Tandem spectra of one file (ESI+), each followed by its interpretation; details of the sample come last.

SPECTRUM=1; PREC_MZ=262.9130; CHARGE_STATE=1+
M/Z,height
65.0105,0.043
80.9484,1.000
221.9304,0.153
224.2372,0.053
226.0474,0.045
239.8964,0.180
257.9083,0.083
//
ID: Reads as inorganic or metal-containing ion. Observed at 0.5 min.

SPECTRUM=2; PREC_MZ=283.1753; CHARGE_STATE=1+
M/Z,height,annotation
74.0971,0.062,
89.0602,1.000,C4H9O2+
133.0861,0.258,C6H13O3+
218.1685,0.178,
268.9778,0.202,
//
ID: Tentatively Hexaethylene glycol, OCCOCCOCCOCCOCCOCCO (C12H26O7, [M+H]+). Likely class: Organooxygen compounds. Observed at 0.7 min.
Possible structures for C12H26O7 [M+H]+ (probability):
- Hexaethylene glycol, OCCOCCOCCOCCOCCOCCO: 0.64
- not listed: 0.36

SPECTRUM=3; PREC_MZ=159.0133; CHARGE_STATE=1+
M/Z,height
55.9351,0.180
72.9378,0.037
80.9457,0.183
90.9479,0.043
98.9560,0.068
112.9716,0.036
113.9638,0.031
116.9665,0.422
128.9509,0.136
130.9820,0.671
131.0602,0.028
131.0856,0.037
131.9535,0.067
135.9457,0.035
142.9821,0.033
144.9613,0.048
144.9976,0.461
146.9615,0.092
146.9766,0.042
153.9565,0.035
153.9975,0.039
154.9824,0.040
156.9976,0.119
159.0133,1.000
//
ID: Reads as inorganic or metal-containing ion. Observed at 0.7 min.

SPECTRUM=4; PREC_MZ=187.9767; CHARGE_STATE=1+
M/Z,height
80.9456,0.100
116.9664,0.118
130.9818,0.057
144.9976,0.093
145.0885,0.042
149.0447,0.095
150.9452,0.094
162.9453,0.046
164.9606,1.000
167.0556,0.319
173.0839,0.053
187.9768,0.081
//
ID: Reads as inorganic or metal-containing ion. Observed at 0.7 min.

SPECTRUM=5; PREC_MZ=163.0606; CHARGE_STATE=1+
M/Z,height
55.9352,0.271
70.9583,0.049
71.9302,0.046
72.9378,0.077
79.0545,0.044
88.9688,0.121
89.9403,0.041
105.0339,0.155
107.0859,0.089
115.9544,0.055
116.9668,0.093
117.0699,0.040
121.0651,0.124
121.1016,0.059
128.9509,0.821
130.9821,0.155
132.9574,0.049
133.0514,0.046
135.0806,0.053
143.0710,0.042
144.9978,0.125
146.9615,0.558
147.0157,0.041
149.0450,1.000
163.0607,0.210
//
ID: Reads as siloxane background ion. This scan alone may not settle the call. Observed at 0.8 min.

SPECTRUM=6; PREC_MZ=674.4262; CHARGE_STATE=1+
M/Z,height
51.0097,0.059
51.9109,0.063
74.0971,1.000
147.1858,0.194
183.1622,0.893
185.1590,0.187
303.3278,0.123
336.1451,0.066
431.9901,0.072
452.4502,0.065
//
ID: Candidate ion formulas, none certain: C38H60NO9+, score 0.44. Observed at 1.2 min.

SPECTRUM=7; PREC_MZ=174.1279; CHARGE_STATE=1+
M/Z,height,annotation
90.9038,0.031,
97.9089,0.021,
118.0653,0.081,C8H8N+ (loss of C4H8)
132.0810,0.207,C9H10N+ (loss of C3H6)
133.9291,0.078,
144.0812,0.036,C10H10N+ (loss of C2H6)
145.0888,0.060,C10H11N+•
150.9417,0.053,
151.9397,0.184,
159.1041,0.081,C11H13N+•
169.9504,0.026,
174.1278,1.000,precursor
//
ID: [M+H]+ of C12H15N, probably 2,2,4-Trimethyl-1,2-dihydroquinoline, CC1=CC(C)(C)Nc2ccccc21. Likely class: Quinolines and derivatives. Observed at 2.1 min.
Possible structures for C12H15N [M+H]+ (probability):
- 2,2,4-Trimethyl-1,2-dihydroquinoline, CC1=CC(C)(C)Nc2ccccc21: 0.82
- not listed: 0.18

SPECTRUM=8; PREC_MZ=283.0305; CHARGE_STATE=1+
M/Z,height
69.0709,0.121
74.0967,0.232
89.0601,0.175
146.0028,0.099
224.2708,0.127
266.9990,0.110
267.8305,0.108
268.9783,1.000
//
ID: No confident match or formula. Observed at 3.2 min.

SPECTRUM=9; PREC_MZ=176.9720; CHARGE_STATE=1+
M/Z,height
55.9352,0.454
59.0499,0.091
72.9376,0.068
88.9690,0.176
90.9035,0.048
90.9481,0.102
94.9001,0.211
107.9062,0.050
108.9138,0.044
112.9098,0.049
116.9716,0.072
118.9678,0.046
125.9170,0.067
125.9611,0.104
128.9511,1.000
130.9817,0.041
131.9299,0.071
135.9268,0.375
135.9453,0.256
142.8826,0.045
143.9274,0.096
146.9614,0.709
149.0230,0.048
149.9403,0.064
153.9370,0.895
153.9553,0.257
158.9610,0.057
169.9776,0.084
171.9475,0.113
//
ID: Reads as inorganic or metal-containing ion. Observed at 3.7 min.

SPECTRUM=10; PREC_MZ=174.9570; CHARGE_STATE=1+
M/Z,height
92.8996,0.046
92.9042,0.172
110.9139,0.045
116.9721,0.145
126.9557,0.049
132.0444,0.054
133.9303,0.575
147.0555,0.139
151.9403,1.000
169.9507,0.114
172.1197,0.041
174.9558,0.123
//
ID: Reads as inorganic or metal-containing ion. Observed at 3.7 min.

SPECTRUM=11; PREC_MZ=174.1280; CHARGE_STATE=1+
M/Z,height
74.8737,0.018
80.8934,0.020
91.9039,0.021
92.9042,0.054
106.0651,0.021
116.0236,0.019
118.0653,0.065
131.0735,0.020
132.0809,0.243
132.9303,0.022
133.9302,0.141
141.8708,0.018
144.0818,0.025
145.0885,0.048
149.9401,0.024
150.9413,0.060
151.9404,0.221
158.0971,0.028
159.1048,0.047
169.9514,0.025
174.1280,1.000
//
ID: [M+H]+ of C12H15N, probably 2,2,4-Trimethyl-1,2-dihydroquinoline, CC1=CC(C)(C)Nc2ccccc21. Observed at 4.0 min.

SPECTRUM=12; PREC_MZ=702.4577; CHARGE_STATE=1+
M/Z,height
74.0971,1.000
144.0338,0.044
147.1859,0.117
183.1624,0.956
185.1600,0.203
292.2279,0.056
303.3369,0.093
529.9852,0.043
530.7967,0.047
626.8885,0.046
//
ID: Candidate ion formulas, none certain: C40H64NO9+, score 0.40. Observed at 4.1 min.

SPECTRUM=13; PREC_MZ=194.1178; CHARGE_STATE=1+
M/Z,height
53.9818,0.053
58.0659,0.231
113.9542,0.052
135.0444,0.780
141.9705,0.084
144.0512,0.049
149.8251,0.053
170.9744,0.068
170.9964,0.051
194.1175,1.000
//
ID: Mass differences fit C3H9N to 135.0444. Candidate ion formulas, none certain: C11H16NO2+, score 0.13. Observed at 4.2 min.

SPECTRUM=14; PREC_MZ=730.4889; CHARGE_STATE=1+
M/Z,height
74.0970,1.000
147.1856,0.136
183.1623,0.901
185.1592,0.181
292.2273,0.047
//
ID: Candidate ion formulas, none certain: C42H68NO9+, score 0.59. If right, neutral C42H67NO9, [M+H]+. If C42H68NO9+: peaks explained: 292.2273 C18H30NO2+, 74.0970 C4H12N+. Observed at 4.3 min.

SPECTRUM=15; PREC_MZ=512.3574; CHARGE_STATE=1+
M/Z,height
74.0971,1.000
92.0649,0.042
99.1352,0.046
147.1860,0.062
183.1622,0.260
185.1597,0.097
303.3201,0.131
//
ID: Candidate ion formulas, none certain: C28H50NO7+, score 0.15. Observed at 4.5 min.

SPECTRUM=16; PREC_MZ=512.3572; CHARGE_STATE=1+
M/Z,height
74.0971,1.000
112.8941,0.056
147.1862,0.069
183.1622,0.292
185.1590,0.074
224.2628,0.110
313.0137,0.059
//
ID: Candidate ion formulas, none certain: C28H50NO7+, score 0.13. Observed at 5.8 min.

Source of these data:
Mass spectrometer: Q Exactive HF
Sample metadata: method: LC-MS/MS positive mode, Q Exactive HF; run type: blank
Study: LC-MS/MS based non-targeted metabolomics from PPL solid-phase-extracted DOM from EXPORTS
